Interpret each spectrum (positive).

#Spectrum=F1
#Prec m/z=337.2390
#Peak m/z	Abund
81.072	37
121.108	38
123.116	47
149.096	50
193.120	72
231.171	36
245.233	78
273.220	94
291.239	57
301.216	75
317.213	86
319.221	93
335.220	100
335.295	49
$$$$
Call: Tentative composition C20H33O4+. Much of the strong signal is not assigned to this ion. Retention time: 4.8 min.

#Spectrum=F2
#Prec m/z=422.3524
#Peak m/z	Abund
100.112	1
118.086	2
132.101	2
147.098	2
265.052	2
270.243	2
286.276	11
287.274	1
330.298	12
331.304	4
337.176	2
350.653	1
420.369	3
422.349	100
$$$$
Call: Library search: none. No formula scored well. By mass alone: 118.086 C5H12NO2+, 100.112 C6H14N+. Retention time: 4.8 min.

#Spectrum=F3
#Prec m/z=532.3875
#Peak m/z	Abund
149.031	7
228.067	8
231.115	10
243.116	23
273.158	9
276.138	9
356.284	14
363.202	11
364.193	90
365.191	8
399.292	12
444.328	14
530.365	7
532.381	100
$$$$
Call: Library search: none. Candidate ion formulas, none certain: C28H54NO8+ (75% of fragment height). Retention time: 4.9 min.

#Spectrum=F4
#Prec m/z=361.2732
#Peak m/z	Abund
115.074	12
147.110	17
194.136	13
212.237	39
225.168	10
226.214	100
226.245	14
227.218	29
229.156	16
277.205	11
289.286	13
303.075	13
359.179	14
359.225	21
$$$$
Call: Tentative composition C18H37N2O5+. This scan alone may not settle the call. (p = 0.68). Retention time: 4.9 min.
Possible structures for C18H36N2O5 [M+H]+ (probability): 0.28 CCCCCCCCCCCC(=O)NCCN(CC(=O)O)C(O)CO; 0.72 not listed
Peak formulas, by exact mass: 289.286 = C16H37N2O2+ (loss of C2O3); 226.214 = C14H28NO+; 212.237 = C14H30N+; 115.074 = C6H11O2+

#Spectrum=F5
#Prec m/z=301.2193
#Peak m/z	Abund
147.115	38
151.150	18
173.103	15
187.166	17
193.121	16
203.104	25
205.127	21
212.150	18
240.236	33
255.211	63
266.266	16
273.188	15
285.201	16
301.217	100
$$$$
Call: Tentative composition C20H29O2+. This scan alone may not settle the call. Much of the strong signal is not assigned to this ion. Retention time: 5.0 min.

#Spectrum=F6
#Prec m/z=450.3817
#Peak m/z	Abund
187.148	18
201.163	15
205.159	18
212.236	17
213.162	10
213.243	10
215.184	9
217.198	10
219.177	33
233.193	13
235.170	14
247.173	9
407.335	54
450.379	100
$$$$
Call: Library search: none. No formula scored well. Retention time: 5.0 min.

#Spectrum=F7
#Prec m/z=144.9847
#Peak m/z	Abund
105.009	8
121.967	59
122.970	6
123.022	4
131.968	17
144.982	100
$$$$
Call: Tentative composition C5H2N2NaS+. Retention time: 5.1 min.

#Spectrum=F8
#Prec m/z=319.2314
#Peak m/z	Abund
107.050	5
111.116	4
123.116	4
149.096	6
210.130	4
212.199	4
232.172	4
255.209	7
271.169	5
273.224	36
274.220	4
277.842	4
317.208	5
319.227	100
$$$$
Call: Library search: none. Candidate ion formulas, none certain: C17H35O3S+ (49% of fragment height). Precursor loses CH2O2 to 273.224. By mass alone: 111.116 C8H15+. Retention time: 5.3 min.

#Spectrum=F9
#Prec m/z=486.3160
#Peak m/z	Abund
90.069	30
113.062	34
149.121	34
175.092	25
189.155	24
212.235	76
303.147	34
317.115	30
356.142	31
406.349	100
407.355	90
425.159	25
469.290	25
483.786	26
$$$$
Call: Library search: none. No formula scored well. Precursor loses NH3 to 469.290, HPO3 to 406.349. Retention time: 5.3 min.

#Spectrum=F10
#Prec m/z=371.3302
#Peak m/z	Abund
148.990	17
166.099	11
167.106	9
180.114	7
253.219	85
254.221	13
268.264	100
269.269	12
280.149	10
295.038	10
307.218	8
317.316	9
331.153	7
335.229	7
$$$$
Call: Tentative composition C21H43N2O3+. This scan alone may not settle the call. (p = 0.81). Retention time: 5.3 min.
Peak formulas, by exact mass: 317.316 = C18H41N2O2+ (loss of C3H2O); 268.264 = C17H34NO+; 253.219 = C16H29O2+; 167.106 = C10H15O2+

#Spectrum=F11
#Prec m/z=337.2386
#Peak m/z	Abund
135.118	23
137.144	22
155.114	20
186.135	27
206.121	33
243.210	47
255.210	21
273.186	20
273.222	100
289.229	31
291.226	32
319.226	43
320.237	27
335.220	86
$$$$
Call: Composition C20H33O4+; not identified further. Retention time: 5.3 min.

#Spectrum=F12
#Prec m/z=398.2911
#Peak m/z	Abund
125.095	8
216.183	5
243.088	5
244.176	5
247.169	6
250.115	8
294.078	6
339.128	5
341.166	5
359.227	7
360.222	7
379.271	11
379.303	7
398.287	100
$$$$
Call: Tentative composition C20H41NNaO5+. Another ion of the same compound would help confirm this. Retention time: 5.3 min.

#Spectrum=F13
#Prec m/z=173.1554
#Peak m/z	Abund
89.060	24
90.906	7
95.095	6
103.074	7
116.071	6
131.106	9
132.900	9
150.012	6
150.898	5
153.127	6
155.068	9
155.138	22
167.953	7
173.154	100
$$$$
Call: Composition C10H21O2+; not identified further. This scan alone may not settle the call. Retention time: 5.5 min.

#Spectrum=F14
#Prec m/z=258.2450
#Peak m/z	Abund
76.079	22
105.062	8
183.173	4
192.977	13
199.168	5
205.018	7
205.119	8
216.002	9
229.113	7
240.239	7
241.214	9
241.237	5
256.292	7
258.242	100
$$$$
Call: Tentative composition C15H32NO2+. This scan alone may not settle the call. Retention time: 5.5 min.

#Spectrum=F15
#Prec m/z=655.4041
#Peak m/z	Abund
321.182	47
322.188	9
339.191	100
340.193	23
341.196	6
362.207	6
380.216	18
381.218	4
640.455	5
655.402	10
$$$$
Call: Tentative composition C40H56NaO6+. (p = 0.75). Retention time: 5.6 min.

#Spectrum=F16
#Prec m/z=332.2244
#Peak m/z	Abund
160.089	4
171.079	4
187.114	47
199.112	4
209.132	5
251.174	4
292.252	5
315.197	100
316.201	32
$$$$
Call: [M+NH4]+ of C20H26O3; best candidate, uncertain: CC(C)c1ccc2c(c1)C(=O)CC1C(C)(C(=O)O)CCCC21C. (p = 0.56). Retention time: 5.7 min.
Possible structures for C20H26O3 [M+NH4]+ (probability): 0.56 CC(C)c1ccc2c(c1)C(=O)CC1C(C)(C(=O)O)CCCC21C; 0.08 CC(C)c1ccc2c(c1)C(=O)CC1C(C)(OC=O)CCCC21C; 0.06 CC(C)c1cc2c(cc1O)C1(C)CCCC3(C)C(=O)OC(C2)C31; 0.05 CC(C)c1ccc2c(c1)CC(=O)C1C(C)(C(=O)O)CCCC21C; 0.05 CC(C)c1ccc2c(c1)C(=O)CC1(C)C(C(=O)O)CCCC21C; 0.20 not listed
Peak formulas, by exact mass: 315.197 = C20H27O3+ (loss of NH3); 199.112 = C14H15O+; 187.114 = C13H15O+; 171.079 = C12H11O+

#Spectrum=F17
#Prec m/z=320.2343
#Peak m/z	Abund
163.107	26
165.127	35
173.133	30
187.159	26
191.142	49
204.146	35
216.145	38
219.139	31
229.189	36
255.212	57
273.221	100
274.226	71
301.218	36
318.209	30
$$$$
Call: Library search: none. No formula scored well. Retention time: 5.7 min.

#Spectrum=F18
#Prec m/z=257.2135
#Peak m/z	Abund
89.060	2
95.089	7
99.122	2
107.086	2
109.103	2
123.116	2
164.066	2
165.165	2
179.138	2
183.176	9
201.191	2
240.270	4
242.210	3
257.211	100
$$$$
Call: Tentative composition C15H29O3+. Another ion of the same compound would help confirm this. Retention time: 5.8 min.

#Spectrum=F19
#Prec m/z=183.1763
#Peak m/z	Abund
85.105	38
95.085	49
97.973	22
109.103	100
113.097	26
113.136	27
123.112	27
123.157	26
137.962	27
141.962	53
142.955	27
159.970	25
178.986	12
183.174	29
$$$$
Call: Tentative composition C12H23O+. This scan alone may not settle the call. Much of the strong signal is not assigned to this ion. Retention time: 5.9 min.

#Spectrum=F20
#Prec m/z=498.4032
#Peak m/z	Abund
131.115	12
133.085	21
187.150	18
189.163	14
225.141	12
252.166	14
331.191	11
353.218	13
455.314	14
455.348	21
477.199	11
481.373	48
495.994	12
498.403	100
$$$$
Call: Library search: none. No formula scored well. Precursor loses NH3 to 481.373. Retention time: 5.9 min.

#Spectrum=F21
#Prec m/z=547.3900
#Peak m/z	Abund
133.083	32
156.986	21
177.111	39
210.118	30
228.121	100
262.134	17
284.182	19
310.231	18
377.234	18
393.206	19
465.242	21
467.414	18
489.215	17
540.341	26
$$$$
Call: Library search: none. No formula scored well. Retention time: 5.9 min.

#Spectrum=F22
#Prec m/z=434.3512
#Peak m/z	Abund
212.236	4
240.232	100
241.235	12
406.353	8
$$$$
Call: Tentative composition C23H48NO6+. (p = 0.55). Retention time: 6.0 min.
Possible structures for C23H47NO6 [M+H]+ (probability): 0.20 CCCCCCCCCCCCN(C=O)CCOCCOCCOCCOCCO (in silico); 0.80 not listed
Peak formulas, by exact mass: 406.353 = C22H48NO5+ (loss of CO); 240.232 = C15H30NO+; 212.236 = C14H30N+

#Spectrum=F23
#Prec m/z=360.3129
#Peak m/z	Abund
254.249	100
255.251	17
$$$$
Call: C20H42NO4+; most likely C20H41NO4 as [M+H]+. No structure assigned. This scan alone may not settle the call. (p = 0.77). Retention time: 6.1 min.
Possible structures for C20H41NO4 [M+H]+ (probability): 0.12 CCCCCCCCCCCCCC(=O)NCCOCCOCCO (in silico); 0.88 not listed
Peak formulas, by exact mass: 254.249 = C16H32NO+

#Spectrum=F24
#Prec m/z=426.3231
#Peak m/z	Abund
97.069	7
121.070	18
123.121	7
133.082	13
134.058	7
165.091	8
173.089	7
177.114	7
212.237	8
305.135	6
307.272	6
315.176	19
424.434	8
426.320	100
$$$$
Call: Tentative composition C22H45NNaO5+. Another ion of the same compound would help confirm this. Retention time: 6.1 min.

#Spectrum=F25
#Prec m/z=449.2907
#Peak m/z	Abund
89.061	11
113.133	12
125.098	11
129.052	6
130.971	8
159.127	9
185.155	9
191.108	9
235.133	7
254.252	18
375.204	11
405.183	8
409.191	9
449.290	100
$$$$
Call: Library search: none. No formula scored well. By mass alone: 113.133 C8H17+, 89.061 C4H9O2+. Possible markers: 89.061 (polyethylene glycol unit). Retention time: 6.1 min.

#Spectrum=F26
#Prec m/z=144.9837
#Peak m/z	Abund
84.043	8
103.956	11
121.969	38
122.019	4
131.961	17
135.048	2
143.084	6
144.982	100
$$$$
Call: Likely chromium adduct ion: CrC2H7NO3+. (p = 0.86). Retention time: 6.2 min.

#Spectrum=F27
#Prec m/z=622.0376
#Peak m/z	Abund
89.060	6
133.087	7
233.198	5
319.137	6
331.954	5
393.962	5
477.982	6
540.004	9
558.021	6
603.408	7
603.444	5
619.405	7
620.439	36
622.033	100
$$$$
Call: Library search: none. No formula scored well. Precursor loses CH2O2 + H2O to 558.021. By mass alone: 89.060 C4H9O2+. Possible markers: 89.060 (polyethylene glycol unit). Retention time: 6.3 min.

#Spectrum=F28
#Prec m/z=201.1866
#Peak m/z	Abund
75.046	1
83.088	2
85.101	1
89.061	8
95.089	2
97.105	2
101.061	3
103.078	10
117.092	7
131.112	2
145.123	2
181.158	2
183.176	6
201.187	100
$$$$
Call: C12H25O2+; most likely C12H24O2 as [M+H]+. No structure assigned. (p = 0.87). Retention time: 6.3 min.
Possible structures for C12H24O2 [M+H]+ (probability): 0.11 Dodecanoic acid, CCCCCCCCCCCC(=O)O; 0.04 Methyl undecanoate, CCCCCCCCCCC(=O)OC; 0.85 not listed
Peak formulas, by exact mass: 183.176 = C12H23O+ (loss of H2O); 145.123 = C8H17O2+ (loss of C4H8); 117.092 = C6H13O2+ (loss of C6H12); 101.061 = C5H9O2+; 85.101 = C6H13+

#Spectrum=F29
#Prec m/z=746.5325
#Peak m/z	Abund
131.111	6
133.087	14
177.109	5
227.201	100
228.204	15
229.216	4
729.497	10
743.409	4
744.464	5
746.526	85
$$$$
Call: [M+NH4]+ of C36H72O14; a weak lead is CCCCCCCCCCCC(=O)OCCOCCOCCOCCOCCOCCOCCOCCOCCOCCOCCOCCO or something close to it. (p = 0.67). Retention time: 6.3 min.
Possible structures for C36H72O14 [M+NH4]+ (probability): 0.67 CCCCCCCCCCCC(=O)OCCOCCOCCOCCOCCOCCOCCOCCOCCOCCOCCOCCO; 0.33 not listed
Peak formulas, by exact mass: 746.526 = C36H76NO14+ precursor; 729.497 = C36H73O14+ (loss of NH3); 229.216 = C14H29O2+; 227.201 = C14H27O2+; 133.087 = C6H13O3+

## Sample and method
Organism: Homo sapiens
Instrument: maXis
Preparation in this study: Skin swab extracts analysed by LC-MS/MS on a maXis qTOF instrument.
Material: skin swab extract
Project: skin swabs
Keywords: skin swabs, lesions
MassIVE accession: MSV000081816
